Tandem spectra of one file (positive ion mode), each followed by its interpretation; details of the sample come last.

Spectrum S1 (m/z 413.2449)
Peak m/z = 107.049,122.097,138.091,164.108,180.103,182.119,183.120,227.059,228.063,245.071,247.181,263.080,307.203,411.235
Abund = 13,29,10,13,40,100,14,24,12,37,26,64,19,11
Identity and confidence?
Best ion formula, uncertain: C24H33N2O4+. This scan alone may not settle the call. RT = 4.4 min.
Peak assignments: 247.181 = C15H23N2O+ | 182.119 = C10H16NO2+ | 180.103 = C10H14NO2+ | 164.108 = C10H14NO+ | 138.091 = C8H12NO+ | 122.097 = C8H12N+ | 107.049 = C7H7O+

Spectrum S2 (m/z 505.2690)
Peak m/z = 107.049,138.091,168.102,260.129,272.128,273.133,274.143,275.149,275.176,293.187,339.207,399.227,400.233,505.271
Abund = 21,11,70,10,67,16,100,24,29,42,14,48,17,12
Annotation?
Ion C30H37N2O5+, likely [M+H]+ of C30H36N2O5; structure open. RT = 4.8 min.
Peak assignments: 505.271 = precursor | 399.227 = C23H31N2O4+ | 274.143 = C16H20NO3+ | 272.128 = C16H18NO3+ | 260.129 = C15H18NO3+ | 168.102 = C9H14NO2+ | 138.091 = C8H12NO+ | 107.049 = C7H7O+

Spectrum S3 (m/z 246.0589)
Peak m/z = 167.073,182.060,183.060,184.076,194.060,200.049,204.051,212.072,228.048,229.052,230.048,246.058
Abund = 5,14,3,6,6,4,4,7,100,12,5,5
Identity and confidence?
Ion C13H12NO2S+, likely [M+H]+ of C13H11NO2S; structure open. This scan alone may not settle the call. RT = 5.0 min.
Peak assignments: 246.058 = precursor | 228.048 = C13H10NOS+ (loss of H2O) | 212.072 = C13H10NO2+ (loss of H2S) | 194.060 = C13H8NO+ (loss of H4OS) | 184.076 = C12H10NO+ (loss of CH2OS) | 182.060 = C12H8NO+ (loss of CH4OS)

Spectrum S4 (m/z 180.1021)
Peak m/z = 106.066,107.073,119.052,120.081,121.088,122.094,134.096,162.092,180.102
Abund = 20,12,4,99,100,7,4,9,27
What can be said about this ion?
Ion C10H14NO2+, likely [M+H]+ of C10H13NO2; structure open. Class: Pyridines and derivatives. RT = 5.0 min.
Peak assignments: 180.102 = precursor | 162.092 = C10H12NO+ (loss of H2O) | 120.081 = C8H10N+ (loss of C2H4O2) | 106.066 = C7H8N+ (loss of C3H6O2)

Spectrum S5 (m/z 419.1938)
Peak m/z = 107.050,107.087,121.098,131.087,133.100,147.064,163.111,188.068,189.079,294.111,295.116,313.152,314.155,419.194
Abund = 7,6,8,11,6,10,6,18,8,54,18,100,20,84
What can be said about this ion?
Best ion formula, uncertain: C23H28N2NaO4+. RT = 5.5 min.
Peak assignments: 419.194 = precursor | 163.111 = C11H15O+ | 147.064 = C6H11O4+ | 131.087 = C10H11+ | 107.087 = C8H11+ | 107.050 = C7H7O+

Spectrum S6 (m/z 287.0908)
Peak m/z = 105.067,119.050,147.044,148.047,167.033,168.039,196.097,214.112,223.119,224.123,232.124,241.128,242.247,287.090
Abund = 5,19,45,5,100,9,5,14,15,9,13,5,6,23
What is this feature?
Tentatively Sakuranetin, COc1cc(O)c2c(c1)OC(c1ccc(O)cc1)CC2=O or a related isomer (C16H14O5, [M+H]+). Class: Flavonoids. RT = 5.9 min.
Chance of each structure for C16H14O5 [M+H]+: 0.38 Sakuranetin, COc1cc(O)c2c(c1)OC(c1ccc(O)cc1)CC2=O | 0.07 Poriol, Cc1c(O)cc2c(c1O)C(=O)CC(c1ccc(O)cc1)O2 | 0.55 not listed
Peak assignments: 287.090 = precursor | 167.033 = C8H7O4+ | 147.044 = C9H7O2+ | 119.050 = C8H7O+

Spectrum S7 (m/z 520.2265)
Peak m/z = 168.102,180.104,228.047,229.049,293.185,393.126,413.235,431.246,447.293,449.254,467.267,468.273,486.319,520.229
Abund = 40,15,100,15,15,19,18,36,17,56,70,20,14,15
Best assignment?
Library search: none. Formula: undetermined. RT = 6.0 min

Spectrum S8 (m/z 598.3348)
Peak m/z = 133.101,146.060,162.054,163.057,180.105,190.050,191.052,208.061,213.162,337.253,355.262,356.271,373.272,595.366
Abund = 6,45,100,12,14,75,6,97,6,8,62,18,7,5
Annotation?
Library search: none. Formula candidates: C31H52NO8S+ (97% of fragment height). RT = 6.5 min

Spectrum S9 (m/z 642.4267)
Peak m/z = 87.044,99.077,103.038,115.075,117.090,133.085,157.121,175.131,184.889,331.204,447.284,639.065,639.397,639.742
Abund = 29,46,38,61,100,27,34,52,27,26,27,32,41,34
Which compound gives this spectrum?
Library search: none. Formula: undetermined. By mass alone: 103.038 C4H7O3+, 87.044 C4H7O2+. RT = 9.7 min

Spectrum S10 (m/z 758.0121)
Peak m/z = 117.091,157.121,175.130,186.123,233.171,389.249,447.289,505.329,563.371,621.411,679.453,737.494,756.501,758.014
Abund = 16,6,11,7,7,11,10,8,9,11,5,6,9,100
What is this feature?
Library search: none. Formula: undetermined. RT = 9.8 min

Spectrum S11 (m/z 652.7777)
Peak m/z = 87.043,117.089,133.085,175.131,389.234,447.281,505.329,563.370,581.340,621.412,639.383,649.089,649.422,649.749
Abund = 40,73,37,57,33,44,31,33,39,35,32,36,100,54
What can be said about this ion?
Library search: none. Formula: undetermined. By mass alone: 87.043 C4H7O2+. RT = 9.9 min

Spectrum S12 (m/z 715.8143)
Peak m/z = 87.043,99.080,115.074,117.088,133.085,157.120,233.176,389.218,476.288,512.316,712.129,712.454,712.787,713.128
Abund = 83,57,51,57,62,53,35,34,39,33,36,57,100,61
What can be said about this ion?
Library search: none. Formula: undetermined. By mass alone: 87.043 C4H7O2+. RT = 9.9 min

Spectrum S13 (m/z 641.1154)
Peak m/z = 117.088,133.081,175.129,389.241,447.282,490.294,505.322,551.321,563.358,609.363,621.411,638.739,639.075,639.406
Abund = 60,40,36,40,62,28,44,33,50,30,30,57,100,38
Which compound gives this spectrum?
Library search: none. Formula: undetermined. RT = 10.2 min

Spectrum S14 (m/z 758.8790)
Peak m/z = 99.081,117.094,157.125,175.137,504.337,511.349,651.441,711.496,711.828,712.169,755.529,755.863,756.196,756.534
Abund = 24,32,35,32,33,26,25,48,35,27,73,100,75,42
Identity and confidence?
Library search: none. Formula: undetermined. RT = 11.5 min

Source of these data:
Sample origin: Rattus norvegicus
Acquired on: impact
This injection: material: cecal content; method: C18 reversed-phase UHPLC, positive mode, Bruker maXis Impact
Tags: GNPS, Metabolomics
Accession: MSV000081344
